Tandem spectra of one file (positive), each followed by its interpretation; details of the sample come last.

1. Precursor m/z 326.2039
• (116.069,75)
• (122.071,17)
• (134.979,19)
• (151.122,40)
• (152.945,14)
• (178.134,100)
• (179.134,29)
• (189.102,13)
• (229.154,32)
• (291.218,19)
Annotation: C16H28N3O4+; most likely C16H27N3O4 as [M+H]+. No structure assigned. Estimated probability 0.74. Retention time: 6.1 min.
Annotated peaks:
116.069 C5H10NO2+
122.071 C6H8N3+
151.122 C9H15N2+ (C7H13NO4 lost)
229.154 C11H21N2O3+ (C5H7NO lost)

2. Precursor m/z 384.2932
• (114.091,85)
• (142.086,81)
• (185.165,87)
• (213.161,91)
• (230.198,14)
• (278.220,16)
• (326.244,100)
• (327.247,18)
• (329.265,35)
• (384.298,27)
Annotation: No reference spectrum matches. Formula: undetermined. Retention time: 5.4 min.

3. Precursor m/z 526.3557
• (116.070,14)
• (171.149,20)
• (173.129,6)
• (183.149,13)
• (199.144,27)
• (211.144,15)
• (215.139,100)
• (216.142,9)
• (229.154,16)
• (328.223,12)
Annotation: C26H48N5O6+; most likely C26H47N5O6 as [M+H]+. No structure assigned. Estimated probability 0.74. Retention time: 5.4 min.
Annotated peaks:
116.070 C5H10NO2+
171.149 C9H19N2O+
173.129 C8H17N2O2+
183.149 C10H19N2O+
199.144 C10H19N2O2+
211.144 C11H19N2O2+
215.139 C10H19N2O3+
229.154 C11H21N2O3+
328.223 C16H30N3O4+ (C10H18N2O2 lost)

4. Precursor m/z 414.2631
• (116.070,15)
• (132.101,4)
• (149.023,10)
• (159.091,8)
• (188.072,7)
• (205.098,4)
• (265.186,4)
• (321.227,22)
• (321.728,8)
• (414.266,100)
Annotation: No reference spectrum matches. Formula: undetermined. Fragments with one fitting formula: 116.070 C5H10NO2+. Retention time: 5.9 min.

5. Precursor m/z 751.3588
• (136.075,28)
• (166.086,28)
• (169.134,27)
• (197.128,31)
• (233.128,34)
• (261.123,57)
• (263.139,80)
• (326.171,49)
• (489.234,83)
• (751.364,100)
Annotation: Likely CC(C)C(NC(=O)C1CCCN1C(=O)C(N)Cc1ccc(O)cc1)C(=O)NC(CCC(=O)O)C(=O)N1CCCC1C(=O)NC(Cc1ccccc1)C(=O)O or a close isomer (C38H50N6O10, [M+H]+). Likely class: Carboxylic acids and derivatives. Estimated probability 0.78. Retention time: 5.3 min.
Annotated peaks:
136.075 C8H10NO+
166.086 C9H12NO2+
169.134 C9H17N2O+
197.128 C10H17N2O2+
751.364 C38H51N6O10+ (precursor)
Chance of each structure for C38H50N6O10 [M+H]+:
CC(C)C(NC(=O)C1CCCN1C(=O)C(N)Cc1ccc(O)cc1)C(=O)NC(CCC(=O)O)C(=O)N1CCCC1C(=O)NC(Cc1ccccc1)C(=O)O, p=0.78
other, p=0.22

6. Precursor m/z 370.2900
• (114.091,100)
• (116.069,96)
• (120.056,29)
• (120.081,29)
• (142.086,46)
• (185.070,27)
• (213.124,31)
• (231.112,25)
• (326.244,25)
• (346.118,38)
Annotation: Tentative composition C21H40NO4+. Estimated probability 0.60. Retention time: 5.6 min.
Annotated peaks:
114.091 C6H12NO+
116.069 C5H10NO2+
142.086 C7H12NO2+

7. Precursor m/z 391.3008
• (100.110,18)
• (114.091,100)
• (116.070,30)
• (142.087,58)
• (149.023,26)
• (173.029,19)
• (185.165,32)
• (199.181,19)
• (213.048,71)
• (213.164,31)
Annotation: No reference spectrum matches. Formula: undetermined. Fragments with one fitting formula: 116.070 C5H10NO2+, 100.110 C6H14N+. Retention time: 5.6 min.

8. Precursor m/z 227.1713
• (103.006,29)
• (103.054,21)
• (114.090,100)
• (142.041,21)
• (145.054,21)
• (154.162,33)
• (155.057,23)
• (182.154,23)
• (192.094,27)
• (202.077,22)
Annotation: Tentative composition C12H23N2O2+. A better scan would help confirm this. Some main peaks are unassigned, so the spectrum may be mixed. Retention time: 5.9 min.

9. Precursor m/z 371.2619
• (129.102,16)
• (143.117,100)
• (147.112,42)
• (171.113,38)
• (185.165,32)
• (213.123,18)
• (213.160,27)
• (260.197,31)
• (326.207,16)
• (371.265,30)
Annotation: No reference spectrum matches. Ranked ion formulas (unconfirmed): C18H35N4O4+ (93% of fragment height). Mass differences fit C2H7N to 326.207. Retention time: 5.8 min.

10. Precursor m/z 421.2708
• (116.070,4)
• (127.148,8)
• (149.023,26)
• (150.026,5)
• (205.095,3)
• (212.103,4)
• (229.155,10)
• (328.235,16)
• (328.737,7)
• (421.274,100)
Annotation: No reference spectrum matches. Formula: undetermined. Fragments with one fitting formula: 127.148 C9H19+, 116.070 C5H10NO2+. Retention time: 6.1 min.

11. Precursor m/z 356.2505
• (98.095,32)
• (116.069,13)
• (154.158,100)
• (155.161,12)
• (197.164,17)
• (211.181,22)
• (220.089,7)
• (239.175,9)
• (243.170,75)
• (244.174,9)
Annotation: C18H34N3O4+; most likely C18H33N3O4 as [M+H]+. No structure assigned. Likely class: Carboxylic acids and derivatives. A better scan would help confirm this. Estimated probability 0.75. Retention time: 5.7 min.
Annotated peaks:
98.095 C6H12N+
116.069 C5H10NO2+
154.158 C10H20N+
197.164 C11H21N2O+ (C7H13NO3 lost)
211.181 C12H23N2O+ (C6H11NO3 lost)
239.175 C13H23N2O2+ (C5H11NO2 lost)

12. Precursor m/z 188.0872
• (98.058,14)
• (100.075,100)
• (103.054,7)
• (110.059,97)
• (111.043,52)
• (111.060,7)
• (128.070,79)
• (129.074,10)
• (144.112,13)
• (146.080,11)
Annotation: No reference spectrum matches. Ranked ion formulas (unconfirmed): C6H15NNaO4+ (73% of fragment height). Fragments with one fitting formula: 146.080 C6H12NO3+. Retention time: 5.6 min.

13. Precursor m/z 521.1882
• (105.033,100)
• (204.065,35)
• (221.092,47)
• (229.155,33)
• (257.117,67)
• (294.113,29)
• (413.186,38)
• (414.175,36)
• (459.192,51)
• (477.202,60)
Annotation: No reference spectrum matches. Ranked ion formulas (unconfirmed): C21H33N2O13+ (93% of fragment height). Mass differences fit CO2 to 477.202. Retention time: 6.1 min.

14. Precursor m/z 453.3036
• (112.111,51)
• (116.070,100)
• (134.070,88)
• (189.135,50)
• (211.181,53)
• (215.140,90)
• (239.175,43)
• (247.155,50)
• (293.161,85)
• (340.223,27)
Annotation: C23H41N4O5+; most likely C23H40N4O5 as [M+H]+. No structure assigned. A better scan would help confirm this. Estimated probability 0.70. Retention time: 5.7 min.
Annotated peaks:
112.111 C7H14N+
116.070 C5H10NO2+
134.070 C7H8N3+
189.135 C7H17N4O2+
211.181 C12H23N2O+
293.161 C14H21N4O3+ (C9H20O2 lost)

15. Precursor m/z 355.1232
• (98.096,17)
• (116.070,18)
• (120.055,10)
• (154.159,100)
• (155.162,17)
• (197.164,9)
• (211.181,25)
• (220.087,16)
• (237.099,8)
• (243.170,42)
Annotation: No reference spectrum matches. Formula: undetermined. Fragments with one fitting formula: 154.159 C10H20N+, 116.070 C5H10NO2+, 98.096 C6H12N+. Retention time: 5.8 min.

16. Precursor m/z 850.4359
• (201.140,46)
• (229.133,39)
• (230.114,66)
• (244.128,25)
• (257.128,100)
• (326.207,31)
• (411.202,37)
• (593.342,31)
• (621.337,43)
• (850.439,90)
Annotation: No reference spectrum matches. Formula: undetermined. Retention time: 5.4 min.

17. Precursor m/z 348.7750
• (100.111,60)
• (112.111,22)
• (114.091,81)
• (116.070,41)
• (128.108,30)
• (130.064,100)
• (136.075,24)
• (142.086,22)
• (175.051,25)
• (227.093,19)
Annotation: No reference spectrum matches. Formula: undetermined. Fragments with one fitting formula: 128.108 C7H14NO+, 116.070 C5H10NO2+, 112.111 C7H14N+, 100.111 C6H14N+. Retention time: 5.5 min.

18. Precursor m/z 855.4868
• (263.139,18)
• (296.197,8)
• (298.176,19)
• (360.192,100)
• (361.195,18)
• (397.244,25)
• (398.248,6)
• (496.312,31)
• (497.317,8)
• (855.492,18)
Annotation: Tentatively CC(C)C(NC(=O)C(NC(=O)C1CCCN1C(=O)C(N)C(C)O)C(C)C)C(=O)NC(C(=O)N1CCCC1C(=O)N1CCCC1C(=O)NC(Cc1ccccc1)C(=O)O)C(C)C or a related isomer (C43H66N8O10, [M+H]+). Likely class: Polypeptides. Estimated probability 0.61. Retention time: 6.1 min.
Chance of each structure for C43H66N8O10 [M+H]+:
CC(C)C(NC(=O)C(NC(=O)C1CCCN1C(=O)C(N)C(C)O)C(C)C)C(=O)NC(C(=O)N1CCCC1C(=O)N1CCCC1C(=O)NC(Cc1ccccc1)C(=O)O)C(C)C, p=0.61
other, p=0.39

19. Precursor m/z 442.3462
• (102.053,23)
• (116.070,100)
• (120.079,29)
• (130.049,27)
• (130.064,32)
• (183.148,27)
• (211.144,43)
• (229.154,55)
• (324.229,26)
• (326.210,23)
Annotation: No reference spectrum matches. Formula: undetermined. Fragments with one fitting formula: 116.070 C5H10NO2+, 102.053 C4H8NO2+. Retention time: 5.5 min.

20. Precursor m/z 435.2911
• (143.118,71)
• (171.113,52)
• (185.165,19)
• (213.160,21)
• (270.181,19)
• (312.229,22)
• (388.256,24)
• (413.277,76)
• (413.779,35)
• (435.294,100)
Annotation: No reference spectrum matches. Formula: undetermined. Retention time: 5.9 min.

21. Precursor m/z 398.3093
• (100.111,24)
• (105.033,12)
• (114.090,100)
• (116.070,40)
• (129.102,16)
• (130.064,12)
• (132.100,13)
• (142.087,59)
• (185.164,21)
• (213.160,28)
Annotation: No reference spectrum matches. Formula: undetermined. Fragments with one fitting formula: 116.070 C5H10NO2+, 100.111 C6H14N+. Retention time: 5.9 min.

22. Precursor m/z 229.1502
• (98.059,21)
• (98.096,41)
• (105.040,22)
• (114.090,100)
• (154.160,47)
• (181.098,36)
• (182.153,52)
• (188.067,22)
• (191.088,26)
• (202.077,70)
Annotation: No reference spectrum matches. Formula: undetermined. Fragments with one fitting formula: 154.160 C10H20N+, 98.096 C6H12N+. Retention time: 5.9 min.

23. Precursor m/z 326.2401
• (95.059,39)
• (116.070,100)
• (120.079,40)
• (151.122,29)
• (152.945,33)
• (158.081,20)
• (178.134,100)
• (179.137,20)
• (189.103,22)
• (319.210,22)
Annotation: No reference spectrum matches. Ranked ion formulas (unconfirmed): C17H32N3O3+ (73% of fragment height). Fragments with one fitting formula: 116.070 C5H10NO2+. Retention time: 6.0 min.

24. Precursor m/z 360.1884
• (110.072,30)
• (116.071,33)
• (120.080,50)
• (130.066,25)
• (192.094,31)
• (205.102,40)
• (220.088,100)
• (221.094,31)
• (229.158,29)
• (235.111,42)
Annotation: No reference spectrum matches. Formula: undetermined. Fragments with one fitting formula: 116.071 C5H10NO2+. Retention time: 6.0 min.

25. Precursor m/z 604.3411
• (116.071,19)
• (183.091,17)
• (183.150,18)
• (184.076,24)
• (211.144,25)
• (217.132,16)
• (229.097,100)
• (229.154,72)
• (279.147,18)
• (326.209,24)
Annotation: C29H46N7O7+; most likely C29H45N7O7 as [M+H]+. No structure assigned. Likely class: Polypeptides. Estimated probability 0.88. Retention time: 5.7 min.
Annotated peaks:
116.071 C5H10NO2+
183.091 C12H11N2+
183.150 C10H19N2O+
211.144 C11H19N2O2+
217.132 C13H17N2O+
229.097 C13H13N2O2+
229.154 C11H21N2O3+

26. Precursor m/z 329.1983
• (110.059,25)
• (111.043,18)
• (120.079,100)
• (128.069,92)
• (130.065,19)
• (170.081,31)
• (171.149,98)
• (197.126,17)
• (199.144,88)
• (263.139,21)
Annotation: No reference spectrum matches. Formula: undetermined. Retention time: 5.8 min.

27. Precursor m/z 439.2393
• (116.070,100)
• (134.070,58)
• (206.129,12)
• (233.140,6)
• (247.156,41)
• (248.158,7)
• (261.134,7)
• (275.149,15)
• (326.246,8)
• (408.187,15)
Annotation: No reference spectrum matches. Ranked ion formulas (unconfirmed): C22H35N2O7+ (94% of fragment height). Fragments with one fitting formula: 116.070 C5H10NO2+. Retention time: 6.1 min.

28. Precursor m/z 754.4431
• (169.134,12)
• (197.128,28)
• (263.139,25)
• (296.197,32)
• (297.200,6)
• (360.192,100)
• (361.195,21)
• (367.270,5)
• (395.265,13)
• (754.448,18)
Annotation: C39H60N7O8+; most likely C39H59N7O8 as [M+H]+. No structure assigned. Likely class: Polypeptides. Estimated probability 0.89. Retention time: 6.0 min.
Annotated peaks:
169.134 C9H17N2O+
197.128 C10H17N2O2+
754.448 C39H60N7O8+ (precursor)
Chance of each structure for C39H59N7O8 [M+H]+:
CC(C)C(N)C(=O)N1CCCC1C(=O)NC(C(=O)NC(C(=O)N1CCCC1C(=O)N1CCCC1C(=O)NC(Cc1ccccc1)C(=O)O)C(C)C)C(C)C (in silico), p=0.12
other, p=0.88

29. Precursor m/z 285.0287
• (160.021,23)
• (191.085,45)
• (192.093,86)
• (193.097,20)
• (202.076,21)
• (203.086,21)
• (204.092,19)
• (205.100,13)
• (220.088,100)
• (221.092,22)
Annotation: Reads as calcium adduct ion (CaC10H14N2O3Cl+). Estimated probability 0.60. Retention time: 5.4 min.

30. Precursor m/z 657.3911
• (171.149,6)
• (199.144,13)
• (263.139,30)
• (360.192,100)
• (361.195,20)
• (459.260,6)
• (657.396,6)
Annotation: Likely CC(C)C(N)C(=O)NC(C(=O)NC(C(=O)N1CCCC1C(=O)N1CCCC1C(=O)NC(Cc1ccccc1)C(=O)O)C(C)C)C(C)C or a close isomer (C34H52N6O7, [M+H]+). Likely class: Polypeptides. Estimated probability 0.72. Retention time: 5.7 min.
Annotated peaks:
171.149 C9H19N2O+
199.144 C10H19N2O2+
459.260 C24H35N4O5+ (C10H18N2O2 lost)
657.396 C34H53N6O7+ (precursor)
Chance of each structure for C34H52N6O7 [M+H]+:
CC(C)C(N)C(=O)NC(C(=O)NC(C(=O)N1CCCC1C(=O)N1CCCC1C(=O)NC(Cc1ccccc1)C(=O)O)C(C)C)C(C)C, p=0.72
other, p=0.28

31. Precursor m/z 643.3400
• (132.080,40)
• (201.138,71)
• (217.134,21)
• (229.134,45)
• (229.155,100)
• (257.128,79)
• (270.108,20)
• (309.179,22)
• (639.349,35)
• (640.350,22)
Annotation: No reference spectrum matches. Formula: undetermined. Retention time: 5.7 min.

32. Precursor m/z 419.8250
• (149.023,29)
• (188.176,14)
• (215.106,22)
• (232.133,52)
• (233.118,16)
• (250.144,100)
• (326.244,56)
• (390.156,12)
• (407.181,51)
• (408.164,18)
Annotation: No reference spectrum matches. Formula: undetermined. Retention time: 5.9 min.

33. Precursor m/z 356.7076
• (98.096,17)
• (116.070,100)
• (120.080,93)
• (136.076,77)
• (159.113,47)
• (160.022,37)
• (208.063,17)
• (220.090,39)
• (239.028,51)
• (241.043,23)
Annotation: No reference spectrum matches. Formula: undetermined. Fragments with one fitting formula: 116.070 C5H10NO2+, 98.096 C6H12N+. Retention time: 5.5 min.

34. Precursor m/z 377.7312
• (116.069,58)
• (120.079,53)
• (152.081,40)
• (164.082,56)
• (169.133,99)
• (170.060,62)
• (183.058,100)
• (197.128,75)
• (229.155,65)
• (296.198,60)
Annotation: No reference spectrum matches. Formula: undetermined. Fragments with one fitting formula: 116.069 C5H10NO2+. Retention time: 6.1 min.

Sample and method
Organism: Photorhabdus or Xenorhabdus
Instrument: impact
Preparation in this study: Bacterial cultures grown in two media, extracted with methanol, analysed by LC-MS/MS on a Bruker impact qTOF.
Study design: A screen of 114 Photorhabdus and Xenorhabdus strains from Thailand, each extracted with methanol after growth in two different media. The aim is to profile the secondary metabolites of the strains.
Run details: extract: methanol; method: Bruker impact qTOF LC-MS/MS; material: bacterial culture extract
Data set: PhotoXeno Thai screen
Tags: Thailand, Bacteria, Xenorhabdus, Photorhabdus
